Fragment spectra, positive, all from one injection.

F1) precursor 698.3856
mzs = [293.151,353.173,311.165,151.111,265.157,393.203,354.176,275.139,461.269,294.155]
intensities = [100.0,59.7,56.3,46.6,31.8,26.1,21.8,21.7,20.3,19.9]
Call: Unknown. It comes off at 11.1 min.

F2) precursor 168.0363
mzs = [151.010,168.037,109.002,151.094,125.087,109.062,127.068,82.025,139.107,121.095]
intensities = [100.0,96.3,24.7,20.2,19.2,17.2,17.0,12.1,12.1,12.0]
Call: Precursor loses NH3 to 151.010. It comes off at 10.6 min.

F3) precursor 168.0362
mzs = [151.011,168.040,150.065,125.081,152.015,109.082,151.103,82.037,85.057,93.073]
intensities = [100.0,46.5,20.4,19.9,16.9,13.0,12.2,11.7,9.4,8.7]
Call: Precursor loses NH3 to 151.011, C3H2O3 to 82.037. It comes off at 10.8 min.

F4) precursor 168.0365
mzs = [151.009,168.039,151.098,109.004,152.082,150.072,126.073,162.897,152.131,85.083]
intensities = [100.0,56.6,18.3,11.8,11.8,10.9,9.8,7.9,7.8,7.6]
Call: Precursor loses NH3 to 151.009. It comes off at 11.1 min.

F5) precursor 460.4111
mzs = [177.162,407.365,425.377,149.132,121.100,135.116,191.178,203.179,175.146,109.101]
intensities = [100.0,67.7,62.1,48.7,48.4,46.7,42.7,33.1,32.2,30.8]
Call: Small ions: 109.101 C8H13+. Ranked ion formulas (unconfirmed): C30H54NO2+ 0.40. It comes off at 10.7 min.

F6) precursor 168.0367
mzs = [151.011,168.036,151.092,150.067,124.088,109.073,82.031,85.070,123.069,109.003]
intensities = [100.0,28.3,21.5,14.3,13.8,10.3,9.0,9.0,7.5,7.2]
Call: Precursor loses NH3 to 151.011. It comes off at 10.8 min.

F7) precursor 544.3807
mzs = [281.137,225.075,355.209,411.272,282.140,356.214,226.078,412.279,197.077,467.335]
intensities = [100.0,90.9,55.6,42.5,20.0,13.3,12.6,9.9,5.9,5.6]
assignment = ["C15H21O5+","C11H13O5+","C19H31O6+ (C10H23NO2 lost)","C23H39O6+ (C6H15NO2 lost)","","","","","","C27H47O6+ (C2H7NO2 lost)"]
Call: Best ion formula, uncertain: C29H54NO8+. It comes off at 11.2 min.

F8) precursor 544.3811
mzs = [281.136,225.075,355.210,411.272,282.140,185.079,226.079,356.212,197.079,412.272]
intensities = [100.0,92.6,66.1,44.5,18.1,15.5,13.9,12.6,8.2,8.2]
assignment = ["C15H21O5+","C11H13O5+","C19H31O6+ (C10H23NO2 lost)","C23H39O6+ (C6H15NO2 lost)","","C9H13O4+","","","C10H13O4+","C22H38NO6+ (C7H16O2 lost)"]
Call: Best ion formula, uncertain: C29H54NO8+. It comes off at 11.1 min.

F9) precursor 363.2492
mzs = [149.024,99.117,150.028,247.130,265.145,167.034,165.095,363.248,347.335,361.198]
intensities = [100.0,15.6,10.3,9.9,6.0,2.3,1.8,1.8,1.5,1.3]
assignment = ["C8H5O3+","C7H15+","","C15H19O3+ (C7H16O lost)","C15H21O4+ (C7H14 lost)","","","precursor","",""]
Call: Tentatively Diheptyl phthalate, CCCCCCCOC(=O)c1ccccc1C(=O)OCCCCCCC or a related isomer (C22H34O4, [M+H]+). Class: Benzene and substituted derivatives. It comes off at 10.6 min.
Structure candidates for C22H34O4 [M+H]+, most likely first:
  Diisoheptyl phthalate, CC(C)CCCCOC(=O)c1ccccc1C(=O)OCCCCC(C)C (0.24)
  Diheptyl phthalate, CCCCCCCOC(=O)c1ccccc1C(=O)OCCCCCCC (0.13)
  bis(4-methylhexyl) benzene-1,2-dicarboxylate, CCC(C)CCCOC(=O)c1ccccc1C(=O)OCCCC(C)CC (0.08)
  bis(4,4-dimethylpentyl) benzene-1,2-dicarboxylate, CC(C)(C)CCCOC(=O)c1ccccc1C(=O)OCCCC(C)(C)C (0.06)
  bis(2,4-dimethylpentan-3-yl) benzene-1,2-dicarboxylate, CC(C)C(OC(=O)c1ccccc1C(=O)OC(C(C)C)C(C)C)C(C)C (0.04)
  not listed (0.45)

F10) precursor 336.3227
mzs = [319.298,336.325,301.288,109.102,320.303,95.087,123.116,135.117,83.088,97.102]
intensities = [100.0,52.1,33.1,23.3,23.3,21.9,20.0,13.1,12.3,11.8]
assignment = ["C22H39O+ (NH3 lost)","precursor","C22H37+ (H2O + NH3 lost)","C8H13+","","C7H11+","C9H15+","C10H15+","","C7H13+"]
Call: A weak lead: FA 22:2 amide, C22H41NO, [M+H]+. It comes off at 10.5 min.

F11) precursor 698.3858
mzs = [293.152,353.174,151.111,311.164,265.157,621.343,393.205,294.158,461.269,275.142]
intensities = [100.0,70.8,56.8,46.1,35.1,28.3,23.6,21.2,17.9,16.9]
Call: Ranked ion formulas (unconfirmed): C46H52NO5+ 0.10. It comes off at 11.0 min.

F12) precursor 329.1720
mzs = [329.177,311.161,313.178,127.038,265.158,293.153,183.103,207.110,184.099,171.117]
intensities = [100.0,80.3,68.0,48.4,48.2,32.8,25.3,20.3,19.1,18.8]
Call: Precursor loses H2O to 311.161, 2 H2O to 293.153, CH2O2 + H2O to 265.158. It comes off at 11.0 min.

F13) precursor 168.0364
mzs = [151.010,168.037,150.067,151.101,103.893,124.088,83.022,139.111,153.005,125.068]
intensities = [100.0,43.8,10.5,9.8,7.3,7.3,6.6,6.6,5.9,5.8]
assignment = ["C4H4N2NaO3+ (NH3 lost)","precursor","","","","","","","",""]
Call: Best ion formula, uncertain: C4H7N3NaO3+. It comes off at 10.4 min.

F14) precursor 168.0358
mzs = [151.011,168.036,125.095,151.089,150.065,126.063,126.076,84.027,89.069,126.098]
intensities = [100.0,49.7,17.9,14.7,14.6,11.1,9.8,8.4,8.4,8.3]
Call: No annotation. It comes off at 10.2 min.

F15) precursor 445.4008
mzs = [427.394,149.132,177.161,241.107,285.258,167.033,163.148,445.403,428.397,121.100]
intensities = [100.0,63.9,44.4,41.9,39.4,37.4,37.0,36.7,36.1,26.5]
assignment = ["C30H51O+ (H2O lost)","C11H17+","","","C21H33+ (C9H20O2 lost)","","C12H19+","precursor","","C9H13+"]
Call: Best ion formula, uncertain: C30H53O2+. Class: Prenol lipids. A better scan would help confirm this. It comes off at 11.1 min.

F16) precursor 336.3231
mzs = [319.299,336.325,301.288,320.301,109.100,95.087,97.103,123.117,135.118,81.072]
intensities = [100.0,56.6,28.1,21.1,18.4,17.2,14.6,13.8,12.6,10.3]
assignment = ["C22H39O+ (NH3 lost)","precursor","C22H37+ (H2O + NH3 lost)","","C8H13+","C7H11+","","C9H15+","C10H15+","C6H9+"]
Call: Best ion formula, uncertain: C22H42NO+. It comes off at 10.4 min.

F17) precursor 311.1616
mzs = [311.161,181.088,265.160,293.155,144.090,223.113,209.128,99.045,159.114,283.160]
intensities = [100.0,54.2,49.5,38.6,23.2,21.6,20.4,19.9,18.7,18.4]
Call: Best ion formula, uncertain: C20H23O3+. A better scan would help confirm this. It comes off at 11.0 min.

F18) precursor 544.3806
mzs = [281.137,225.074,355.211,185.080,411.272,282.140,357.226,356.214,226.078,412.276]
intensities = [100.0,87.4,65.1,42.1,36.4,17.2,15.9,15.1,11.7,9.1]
assignment = ["C15H21O5+","C11H13O5+","C19H31O6+ (C10H23NO2 lost)","C9H13O4+","C23H39O6+ (C6H15NO2 lost)","","C19H33O6+ (C10H21NO2 lost)","","",""]
Call: Best ion formula, uncertain: C29H54NO8+. It comes off at 11.1 min.

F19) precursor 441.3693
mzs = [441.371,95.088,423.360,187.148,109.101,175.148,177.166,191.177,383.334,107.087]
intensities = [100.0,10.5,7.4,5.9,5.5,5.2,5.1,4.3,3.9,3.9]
assignment = ["precursor","","C30H47O+ (H2O lost)","C14H19+","C8H13+","C13H19+","","","C27H43O+ (C3H6O lost)",""]
Call: The ion is C30H49O2+. Class: Prenol lipids. It comes off at 10.1 min.

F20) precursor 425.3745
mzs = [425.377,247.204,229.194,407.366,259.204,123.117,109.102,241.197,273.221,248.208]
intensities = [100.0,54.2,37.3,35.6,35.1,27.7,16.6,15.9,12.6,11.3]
assignment = ["precursor","C17H27O+ (C13H22 lost)","C17H25+ (C13H24O lost)","C30H47+ (H2O lost)","C18H27O+ (C12H22 lost)","C9H15+","C8H13+","C18H25+ (C12H24O lost)","C19H29O+ (C11H20 lost)",""]
Call: The ion is C30H49O+. A better scan would help confirm this. It comes off at 10.5 min.

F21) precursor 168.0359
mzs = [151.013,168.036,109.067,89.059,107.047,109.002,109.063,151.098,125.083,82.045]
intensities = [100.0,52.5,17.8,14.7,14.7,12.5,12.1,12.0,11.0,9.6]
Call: Ranked ion formulas (unconfirmed): C4H7N3NaO3+ 0.08. It comes off at 11.2 min.

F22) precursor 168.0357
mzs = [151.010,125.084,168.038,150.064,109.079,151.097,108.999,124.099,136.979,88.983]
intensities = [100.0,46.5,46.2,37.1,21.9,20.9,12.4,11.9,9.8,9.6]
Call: Precursor loses NH3 to 151.010. It comes off at 10.9 min.

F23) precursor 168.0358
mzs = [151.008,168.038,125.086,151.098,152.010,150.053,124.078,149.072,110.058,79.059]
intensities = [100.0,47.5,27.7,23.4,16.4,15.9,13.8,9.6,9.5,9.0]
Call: Precursor loses NH3 to 151.008. It comes off at 10.4 min.

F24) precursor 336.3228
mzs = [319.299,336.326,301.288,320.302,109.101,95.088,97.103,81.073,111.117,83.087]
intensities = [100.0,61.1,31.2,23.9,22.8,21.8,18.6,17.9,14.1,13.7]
assignment = ["C22H39O+ (NH3 lost)","precursor","C22H37+ (H2O + NH3 lost)","","C8H13+","","C7H13+","","C8H15+","C6H11+"]
Call: A weak lead: FA 22:2 amide, C22H41NO, [M+H]+. A better scan would help confirm this. It comes off at 10.4 min.

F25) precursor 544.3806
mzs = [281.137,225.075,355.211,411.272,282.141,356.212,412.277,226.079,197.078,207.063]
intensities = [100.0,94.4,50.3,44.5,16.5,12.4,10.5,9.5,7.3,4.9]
assignment = ["C15H21O5+","C11H13O5+","C19H31O6+ (C10H23NO2 lost)","C23H39O6+ (C6H15NO2 lost)","","","","","","C11H11O4+"]
Call: Best ion formula, uncertain: C29H54NO8+. It comes off at 11.2 min.

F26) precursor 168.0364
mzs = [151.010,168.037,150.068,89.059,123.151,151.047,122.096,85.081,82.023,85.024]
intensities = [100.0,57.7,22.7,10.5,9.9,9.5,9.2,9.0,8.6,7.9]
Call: Precursor loses NH3 to 151.010. It comes off at 11.1 min.

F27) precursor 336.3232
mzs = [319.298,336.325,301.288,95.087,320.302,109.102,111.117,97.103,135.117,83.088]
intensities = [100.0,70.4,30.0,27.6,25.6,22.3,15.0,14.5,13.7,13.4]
assignment = ["C22H39O+ (NH3 lost)","precursor","C22H37+ (H2O + NH3 lost)","C7H11+","","C8H13+","C8H15+","C7H13+","C10H15+",""]
Call: Best ion formula, uncertain: C22H42NO+. It comes off at 10.5 min.

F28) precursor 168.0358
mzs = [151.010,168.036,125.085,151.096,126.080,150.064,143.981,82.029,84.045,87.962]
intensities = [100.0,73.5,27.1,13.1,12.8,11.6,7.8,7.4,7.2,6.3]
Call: Precursor loses NH3 to 151.010. It comes off at 11.1 min.

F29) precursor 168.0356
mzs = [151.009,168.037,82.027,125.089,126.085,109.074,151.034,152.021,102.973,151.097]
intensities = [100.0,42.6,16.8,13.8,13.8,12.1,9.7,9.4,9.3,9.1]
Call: Precursor loses NH3 to 151.009. It comes off at 10.8 min.

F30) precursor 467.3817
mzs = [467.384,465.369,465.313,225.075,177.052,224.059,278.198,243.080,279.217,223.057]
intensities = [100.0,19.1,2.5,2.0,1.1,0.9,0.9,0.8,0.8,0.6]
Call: Best ion formula, uncertain: C30H52NaO2+. This ion alone may not settle the call. It comes off at 11.1 min.

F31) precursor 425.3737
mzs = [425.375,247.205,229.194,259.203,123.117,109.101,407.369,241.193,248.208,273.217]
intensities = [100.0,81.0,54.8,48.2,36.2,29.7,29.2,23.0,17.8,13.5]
assignment = ["precursor","C17H27O+ (C13H22 lost)","C17H25+ (C13H24O lost)","C18H27O+ (C12H22 lost)","C9H15+","C8H13+","C30H47+ (H2O lost)","C18H25+ (C12H24O lost)","",""]
Call: The ion is C30H49O+. A better scan would help confirm this. It comes off at 10.5 min.

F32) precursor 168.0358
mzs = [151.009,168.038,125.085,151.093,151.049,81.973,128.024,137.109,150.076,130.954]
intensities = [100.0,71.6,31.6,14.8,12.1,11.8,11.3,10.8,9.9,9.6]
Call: Precursor loses NH3 to 151.009. It comes off at 10.8 min.

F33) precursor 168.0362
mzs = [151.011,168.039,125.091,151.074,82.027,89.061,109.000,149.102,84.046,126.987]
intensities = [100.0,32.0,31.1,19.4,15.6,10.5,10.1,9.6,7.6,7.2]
assignment = ["C4H4N2NaO3+ (NH3 lost)","precursor","","","","","C2H2N2NaO2+ (C2H5NO lost)","","",""]
Call: Best ion formula, uncertain: C4H7N3NaO3+. It comes off at 10.7 min.
Structure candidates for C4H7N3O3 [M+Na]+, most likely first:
  N-(carbamoylcarbamoyl)acetamide, CC(=O)NC(=O)NC(N)=O (0.50)
  not listed (0.50)

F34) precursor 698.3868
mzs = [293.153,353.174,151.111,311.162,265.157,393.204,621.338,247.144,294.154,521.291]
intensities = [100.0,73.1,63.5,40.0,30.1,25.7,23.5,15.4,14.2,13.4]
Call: Ranked ion formulas (unconfirmed): C39H56NO10+ 0.09. It comes off at 11.0 min.

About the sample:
Source given for the study: eudicotyledons
MS platform: Maxis II q-TOF
Preparation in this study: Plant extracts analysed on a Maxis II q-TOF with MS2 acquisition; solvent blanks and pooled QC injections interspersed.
Data set: Various plant parts
Repository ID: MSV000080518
